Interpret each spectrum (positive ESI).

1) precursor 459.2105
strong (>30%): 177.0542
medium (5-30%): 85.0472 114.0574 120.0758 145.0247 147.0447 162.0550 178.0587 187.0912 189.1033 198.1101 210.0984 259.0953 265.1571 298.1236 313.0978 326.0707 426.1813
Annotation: Tentative composition C24H31N2O7+. This scan alone may not settle the call. Estimated probability 0.74. RT 3.8 min.
Annotated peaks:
- 265.1571 C19H21O+
- 259.0953 C15H15O4+
- 177.0542 C10H9O3+
- 162.0550 C9H8NO2+
- 147.0447 C9H7O2+
- 145.0247 C4H5N2O4+

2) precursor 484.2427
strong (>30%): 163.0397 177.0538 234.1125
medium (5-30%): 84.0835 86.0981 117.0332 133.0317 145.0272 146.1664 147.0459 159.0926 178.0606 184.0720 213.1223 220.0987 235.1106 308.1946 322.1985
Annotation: Likely Caffeoyl,feruloyl-spermidine, COc1cc(C=CC(=O)NCCCCNCCCNC(=O)C=Cc2ccc(O)c(O)c2)ccc1O or a close isomer (C26H33N3O6, [M+H]+). Estimated probability 0.76. RT 3.6 min.
Annotated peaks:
- 235.1106 C17H15O+
- 234.1125 C13H16NO3+
- 213.1223 C10H17N2O3+
- 184.0720 C7H10N3O3+
- 178.0606 C8H8N3O2+
- 177.0538 C10H9O3+
- 145.0272 C9H5O2+
- 117.0332 C8H5O+
Possible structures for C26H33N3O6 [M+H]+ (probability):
- 0.19 Caffeoyl,feruloyl-spermidine, COc1cc(C=CC(=O)NCCCCNCCCNC(=O)C=Cc2ccc(O)c(O)c2)ccc1O
- 0.03 COc1cc(C=CC(=O)NCCCNCCCCNC(=O)C=Cc2ccc(O)c(O)c2)ccc1O (in silico)
- 0.78 not listed

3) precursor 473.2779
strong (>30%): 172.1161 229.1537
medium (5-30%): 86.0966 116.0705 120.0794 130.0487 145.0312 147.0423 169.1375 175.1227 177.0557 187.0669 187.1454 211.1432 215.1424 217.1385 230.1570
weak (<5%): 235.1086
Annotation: Fragments with one fitting formula: 116.0705 C5H10NO2+, 86.0966 C5H12N+. RT 3.8 min.

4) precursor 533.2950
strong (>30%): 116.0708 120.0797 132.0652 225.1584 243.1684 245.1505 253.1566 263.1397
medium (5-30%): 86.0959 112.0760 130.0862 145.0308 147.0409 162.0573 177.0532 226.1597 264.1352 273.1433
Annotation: Likely formula C27H40N4O7 ([M+H]+, ion C27H41N4O7+). Estimated probability 0.71. RT 3.8 min.
Annotated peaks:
- 273.1433 C12H21N2O5+
- 264.1352 C15H20O4+•
- 253.1566 C16H19N3+•
- 225.1584 C12H21N2O2+
- 177.0532 C8H7N3O2+•
- 132.0652 C5H10NO3+
- 130.0862 C6H12NO2+
- 120.0797 C8H10N+
- 116.0708 C5H10NO2+
- 112.0760 C6H10NO+
- 86.0959 C5H12N+

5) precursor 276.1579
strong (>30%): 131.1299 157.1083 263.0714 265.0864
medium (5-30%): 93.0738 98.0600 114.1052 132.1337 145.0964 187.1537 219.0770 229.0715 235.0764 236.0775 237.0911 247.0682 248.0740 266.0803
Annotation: Neutral losses: C6H10O5 to 114.1052. Fragments with one fitting formula: 157.1083 C6H13N4O+, 98.0600 C5H8NO+. RT 3.9 min.

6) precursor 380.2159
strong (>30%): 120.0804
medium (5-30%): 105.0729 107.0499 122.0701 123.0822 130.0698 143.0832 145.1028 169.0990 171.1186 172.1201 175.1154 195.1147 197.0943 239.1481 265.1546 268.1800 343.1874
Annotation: Likely formula C19H29N3O5 ([M+H]+, ion C19H30N3O5+). This scan alone may not settle the call. Estimated probability 0.71. RT 3.9 min.
Annotated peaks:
- 268.1800 C17H22N3+
- 265.1546 C14H21N2O3+
- 197.0943 C12H11N3+•
- 122.0701 C6H8N3+
- 120.0804 C8H10N+

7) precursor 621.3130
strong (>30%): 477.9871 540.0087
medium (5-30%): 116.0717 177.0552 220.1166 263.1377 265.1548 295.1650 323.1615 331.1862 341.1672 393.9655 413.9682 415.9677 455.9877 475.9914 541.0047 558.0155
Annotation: Tentative composition C30H45N4O10+. This ion alone may not settle the call. Much of the strong signal is not assigned to this ion. RT 3.6 min.

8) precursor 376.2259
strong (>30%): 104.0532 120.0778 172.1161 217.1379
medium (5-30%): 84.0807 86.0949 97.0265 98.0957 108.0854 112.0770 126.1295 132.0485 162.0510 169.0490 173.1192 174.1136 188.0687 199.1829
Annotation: Fragments with one fitting formula: 98.0957 C6H12N+, 84.0807 C5H10N+. RT 3.8 min.

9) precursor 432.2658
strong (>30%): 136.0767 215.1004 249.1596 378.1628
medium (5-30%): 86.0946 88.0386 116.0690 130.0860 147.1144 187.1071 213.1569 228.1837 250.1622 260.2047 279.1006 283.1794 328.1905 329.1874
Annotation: Fragments with one fitting formula: 130.0860 C6H12NO2+, 88.0386 C3H6NO2+. RT 4.0 min.

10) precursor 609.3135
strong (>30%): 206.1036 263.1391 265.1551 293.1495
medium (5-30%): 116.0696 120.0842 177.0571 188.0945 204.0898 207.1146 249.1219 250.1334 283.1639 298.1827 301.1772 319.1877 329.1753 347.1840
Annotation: Likely formula C29H44N4O10 ([M+H]+, ion C29H45N4O10+). This scan alone may not settle the call. Estimated probability 0.76. RT 3.7 min.
Annotated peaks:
- 347.1840 C20H27O5+
- 319.1877 C17H25N3O3+•
- 301.1772 C17H23N3O2+•
- 293.1495 C15H21N2O4+
- 283.1639 C14H23N2O4+
- 265.1551 C14H21N2O3+
- 263.1391 C14H19N2O3+
- 250.1334 C16H16N3+
- 249.1219 C13H17N2O3+
- 206.1036 C11H14N2O2+•
- 204.0898 C11H12N2O2+•
- 188.0945 C11H12N2O+•
- 177.0571 C13H7N+•
- 116.0696 C5H10NO2+

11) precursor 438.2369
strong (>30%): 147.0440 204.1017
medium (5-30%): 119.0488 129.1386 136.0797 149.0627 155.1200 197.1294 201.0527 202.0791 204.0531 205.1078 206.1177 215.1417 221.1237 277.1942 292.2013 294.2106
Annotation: Tentatively Dicoumaroyl Spermidine, O=C(C=Cc1ccc(O)cc1)NCCCCNCCCNC(=O)C=Cc1ccc(O)cc1 (C25H31N3O4, [M+H]+). Class: Benzene and substituted derivatives. Estimated probability 0.69. RT 3.7 min.
Annotated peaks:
- 292.2013 C16H26N3O2+
- 277.1942 C21H25+
- 215.1417 C15H19O+
- 206.1177 C12H16NO2+
- 204.1017 C12H14NO2+
- 147.0440 C9H7O2+
- 129.1386 C7H17N2+
- 119.0488 C8H7O+
Possible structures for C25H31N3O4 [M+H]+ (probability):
- 0.69 Dicoumaroyl Spermidine, O=C(C=Cc1ccc(O)cc1)NCCCCNCCCNC(=O)C=Cc1ccc(O)cc1
- 0.07 O=C1CC(c2ccc(O)cc2)NCCCN(C(=O)C=Cc2ccc(O)cc2)CCCCN1
- 0.24 not listed

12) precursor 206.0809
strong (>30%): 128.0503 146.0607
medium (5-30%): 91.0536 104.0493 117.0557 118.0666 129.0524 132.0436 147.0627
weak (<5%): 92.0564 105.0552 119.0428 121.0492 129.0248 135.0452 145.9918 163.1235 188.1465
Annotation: Tentative composition C11H12NO3+. The call may need more than this one scan. RT 3.8 min.

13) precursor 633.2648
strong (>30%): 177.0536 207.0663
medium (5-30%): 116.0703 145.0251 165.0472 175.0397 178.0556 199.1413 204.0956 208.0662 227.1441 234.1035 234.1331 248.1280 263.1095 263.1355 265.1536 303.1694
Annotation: Likely formula C31H40N2O12 ([M+H]+, ion C31H41N2O12+). This scan alone may not settle the call. Estimated probability 0.92. RT 3.7 min.
Annotated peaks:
- 303.1694 C17H23N2O3+
- 265.1536 C14H21N2O3+
- 248.1280 C14H18NO3+
- 234.1331 C10H20NO5+
- 177.0536 C10H9O3+
- 116.0703 C5H10NO2+

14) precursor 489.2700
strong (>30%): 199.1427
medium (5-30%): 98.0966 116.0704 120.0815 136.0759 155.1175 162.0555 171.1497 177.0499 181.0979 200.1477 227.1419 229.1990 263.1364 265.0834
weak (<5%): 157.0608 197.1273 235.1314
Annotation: Tentative composition C25H37N4O6+. Estimated probability 0.50. RT 3.6 min.
Annotated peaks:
- 227.1419 C16H19O+
- 199.1427 C10H19N2O2+
- 197.1273 C10H17N2O2+
- 177.0499 C5H9N2O5+
- 171.1497 C9H19N2O+
- 162.0555 C9H8NO2+
- 157.0608 C6H9N2O3+
- 155.1175 C8H15N2O+
- 136.0759 C8H10NO+
- 120.0815 C8H10N+
- 116.0704 C5H10NO2+
- 98.0966 C6H12N+

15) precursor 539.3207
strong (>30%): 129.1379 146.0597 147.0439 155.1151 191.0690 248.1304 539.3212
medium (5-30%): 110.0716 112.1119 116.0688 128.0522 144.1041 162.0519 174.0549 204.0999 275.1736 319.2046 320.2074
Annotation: Likely formula C30H42N4O5 ([M+H]+, ion C30H43N4O5+). This scan alone may not settle the call. Estimated probability 0.71. RT 3.9 min.
Annotated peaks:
- 539.3212 C30H43N4O5+ (precursor)
- 320.2074 C18H28N2O3+•
- 319.2046 C23H27O+
- 275.1736 C16H23N2O2+
- 248.1304 C17H16N2+•
- 204.0999 C10H12N4O+•
- 191.0690 C11H11O3+
- 174.0549 C10H8NO2+
- 147.0439 C9H7O2+
- 146.0597 C9H8NO+
- 129.1379 C7H17N2+
- 112.1119 C7H14N+
- 110.0716 C5H8N3+
Possible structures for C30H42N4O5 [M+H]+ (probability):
- 0.10 COc1ccc(C=CC(=O)N2CCCCNCCCNC(c3ccc(O)cc3)CC(=O)NCCC2)cc1OC (in silico)
- 0.90 not listed

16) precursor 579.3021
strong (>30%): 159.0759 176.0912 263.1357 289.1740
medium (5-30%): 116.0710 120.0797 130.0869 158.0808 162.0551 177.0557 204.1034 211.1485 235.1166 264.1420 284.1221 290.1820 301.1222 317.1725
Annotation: Fragments with one fitting formula: 159.0759 C6H11N2O3+, 158.0808 C7H12NO3+, 116.0710 C5H10NO2+. RT 3.7 min.

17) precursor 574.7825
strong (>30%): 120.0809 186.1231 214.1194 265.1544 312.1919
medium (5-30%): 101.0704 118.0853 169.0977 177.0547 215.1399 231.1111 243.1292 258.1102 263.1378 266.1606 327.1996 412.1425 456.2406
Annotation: Fragments with one fitting formula: 120.0809 C8H10N+, 118.0853 C5H12NO2+, 101.0704 C4H9N2O+. Often a marker: 120.0809 (phenylalanine immonium); isomers are possible. RT 3.9 min.

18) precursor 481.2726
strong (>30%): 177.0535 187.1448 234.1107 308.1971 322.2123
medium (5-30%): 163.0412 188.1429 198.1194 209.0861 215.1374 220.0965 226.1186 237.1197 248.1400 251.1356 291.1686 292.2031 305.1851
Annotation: No annotation. RT 3.6 min.

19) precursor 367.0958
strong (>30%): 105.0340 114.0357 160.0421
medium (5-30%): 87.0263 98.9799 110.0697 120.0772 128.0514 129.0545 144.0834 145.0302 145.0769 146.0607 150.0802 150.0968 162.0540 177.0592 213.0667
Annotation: Tentative composition C16H19N2O6S+. Estimated probability 0.80. RT 3.9 min.
Annotated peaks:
- 162.0540 C9H8NO2+
- 160.0421 C6H10NO2S+
- 146.0607 C9H8NO+
- 144.0834 C7H14NS+
- 105.0340 C7H5O+
- 87.0263 C4H7S+
Possible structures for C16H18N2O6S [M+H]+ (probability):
- 0.20 4-Hydroxypenicillin V, CC1(C)SC2C(NC(=O)COc3ccc(O)cc3)C(=O)N2C1C(=O)O
- 0.12 CC1(C)SC(C(NC(=O)C(=O)c2ccccc2)C(=O)O)NC1C(=O)O (in silico)
- 0.68 not listed

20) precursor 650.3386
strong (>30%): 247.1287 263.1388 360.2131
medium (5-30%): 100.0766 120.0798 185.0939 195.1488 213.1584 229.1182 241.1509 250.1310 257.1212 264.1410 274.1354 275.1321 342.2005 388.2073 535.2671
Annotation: Likely formula C31H47N5O10 ([M+H]+, ion C31H48N5O10+). Class: Carboxylic acids and derivatives. Estimated probability 0.78. RT 3.8 min.
Annotated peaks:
- 535.2671 C30H37N3O6+•
- 388.2073 C17H30N3O7+
- 360.2131 C16H30N3O6+
- 342.2005 C16H28N3O5+
- 274.1354 C6H20N5O7+
- 263.1388 C14H19N2O3+
- 247.1287 C10H19N2O5+
- 241.1509 C7H21N4O5+
- 229.1182 C10H17N2O4+
- 195.1488 C11H19N2O+
- 185.0939 C11H11N3+•
- 120.0798 C8H10N+

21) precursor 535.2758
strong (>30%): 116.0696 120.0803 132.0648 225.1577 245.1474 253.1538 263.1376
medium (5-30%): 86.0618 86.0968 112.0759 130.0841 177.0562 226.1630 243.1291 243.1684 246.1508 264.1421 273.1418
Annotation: Likely formula C26H38N4O8 ([M+H]+, ion C26H39N4O8+). Class: Polypeptides. Estimated probability 0.91. RT 3.7 min.
Annotated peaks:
- 263.1376 C14H19N2O3+
- 253.1538 C13H21N2O3+
- 243.1291 C6H19N4O6+
- 132.0648 C5H10NO3+
- 120.0803 C8H10N+
- 116.0696 C5H10NO2+
- 112.0759 C6H10NO+
- 86.0968 C5H12N+

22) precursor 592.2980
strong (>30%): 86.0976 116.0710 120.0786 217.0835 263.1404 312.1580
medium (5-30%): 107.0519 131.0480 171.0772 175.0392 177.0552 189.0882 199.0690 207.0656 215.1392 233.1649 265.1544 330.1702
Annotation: Likely formula C28H41N5O9 ([M+H]+, ion C28H42N5O9+). This scan alone may not settle the call. Estimated probability 0.89. RT 3.8 min.
Annotated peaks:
- 330.1702 C19H24NO4+
- 312.1580 C19H22NO3+
- 265.1544 C14H21N2O3+
- 263.1404 C17H17N3+•
- 233.1649 C14H21N2O+
- 217.0835 C11H11N3O2+•
- 215.1392 C10H19N2O3+
- 177.0552 C10H9O3+
- 175.0392 C10H7O3+
- 131.0480 C9H7O+
- 116.0710 C5H10NO2+

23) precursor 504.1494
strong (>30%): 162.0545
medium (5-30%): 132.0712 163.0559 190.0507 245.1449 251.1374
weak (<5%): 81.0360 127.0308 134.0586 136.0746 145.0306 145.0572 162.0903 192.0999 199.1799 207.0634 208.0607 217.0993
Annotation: Tentative composition C24H26NO11+. This scan alone may not settle the call. Estimated probability 0.79. RT 3.6 min.
Annotated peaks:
- 208.0607 C10H10NO4+
- 162.0545 C9H8NO2+

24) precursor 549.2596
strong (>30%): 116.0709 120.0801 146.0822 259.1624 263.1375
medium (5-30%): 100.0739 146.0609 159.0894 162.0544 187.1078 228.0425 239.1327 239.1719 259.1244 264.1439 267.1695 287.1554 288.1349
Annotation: Fragments with one fitting formula: 120.0801 C8H10N+, 116.0709 C5H10NO2+. Often a marker: 120.0801 (phenylalanine immonium); isomers are possible. RT 3.9 min.

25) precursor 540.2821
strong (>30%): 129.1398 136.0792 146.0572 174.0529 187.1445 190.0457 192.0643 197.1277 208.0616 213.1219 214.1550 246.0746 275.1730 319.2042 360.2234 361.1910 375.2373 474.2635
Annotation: Unassigned. RT 3.9 min.

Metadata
Species: Mus musculus
Mass spectrometer: maXis
Preparation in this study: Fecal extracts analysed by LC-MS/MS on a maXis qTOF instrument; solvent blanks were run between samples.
Sample: method: maXis qTOF, LC-MS/MS; time: 24 hours; material: feces; treatment: antibiotics (ampicillin, vancomycin, neomycin, metronidazole) and bile acid gavage
Data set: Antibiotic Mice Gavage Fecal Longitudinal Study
Tags: Bile Acids, Gavage Mice, Fecal Longitudinal
Accession: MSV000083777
